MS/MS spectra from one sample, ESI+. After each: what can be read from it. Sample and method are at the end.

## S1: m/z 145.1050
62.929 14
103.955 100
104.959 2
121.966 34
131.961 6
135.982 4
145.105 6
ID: Best ion formula, uncertain: C7H14NO2+. The selected precursor is its M+1 isotope peak. RT = 13.5 min

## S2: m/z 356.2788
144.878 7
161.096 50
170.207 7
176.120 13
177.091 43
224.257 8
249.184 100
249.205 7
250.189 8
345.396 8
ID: Candidate ion formulas, none certain: C20H38NO4+, score 0.53. Under C20H38NO4+: fragments: 249.205 C13H29O4+, 177.091 C11H13O2+, 161.096 C11H13O+. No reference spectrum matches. RT = 13.5 min

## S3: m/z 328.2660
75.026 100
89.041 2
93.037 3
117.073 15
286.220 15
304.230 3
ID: Losses from the precursor: C3H6 to 286.220. Candidate ion formulas, none certain: C19H38NOS+, score 0.59. The first would be C19H37NOS as [M+H]+. Under C19H38NOS+: assigned ions: 286.220 C16H32NOS+, 117.073 C6H13S+, 75.026 C3H7S+. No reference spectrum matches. RT = 13.5 min

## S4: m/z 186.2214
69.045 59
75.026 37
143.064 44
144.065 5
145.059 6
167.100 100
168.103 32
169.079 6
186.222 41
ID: Best ion formula, uncertain: C12H28N+. Much of the strong signal is not assigned to this ion. RT = 13.5 min

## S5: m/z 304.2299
54.055 2
69.070 3
75.026 17 C3H7S+
82.936 2
85.066 3
111.117 3
187.928 3
242.230 3
286.219 100 C16H32NOS+ (loss of H2O)
286.251 3
287.223 5
304.230 41 C16H34NO2S+ (precursor)
ID: Best ion formula, uncertain: C16H34NO2S+. A better scan would help confirm this. RT = 13.5 min.
Possible structures for C16H33NO2S [M+H]+ (probability): 4-[[methyl(9-sulfanylnonyl)amino]methyl]oxan-4-ol, CN(CCCCCCCCCS)CC1(O)CCOCC1, p=0.27; other, p=0.73

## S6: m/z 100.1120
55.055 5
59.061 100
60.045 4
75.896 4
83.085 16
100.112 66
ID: Ion formula C6H14N+; adduct and structure open. RT = 13.6 min

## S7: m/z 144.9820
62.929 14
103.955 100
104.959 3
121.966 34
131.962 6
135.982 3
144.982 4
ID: Reads as inorganic or metal-containing ion. RT = 13.6 min

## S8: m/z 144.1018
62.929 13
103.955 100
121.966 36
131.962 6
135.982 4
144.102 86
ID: Best ion formula, uncertain: C7H14NO2+. Much of the strong signal is not assigned to this ion. RT = 13.6 min

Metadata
Organisms in the study include: Aspergillaceae sp., Meruliaceae sp.
Acquired on: Q Exactive Plus
Material: unwetted wood shavings
Extract: 50/50 methanol/water
Dataset: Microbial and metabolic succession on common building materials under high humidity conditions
Tags: metabolomics, built environment, wood
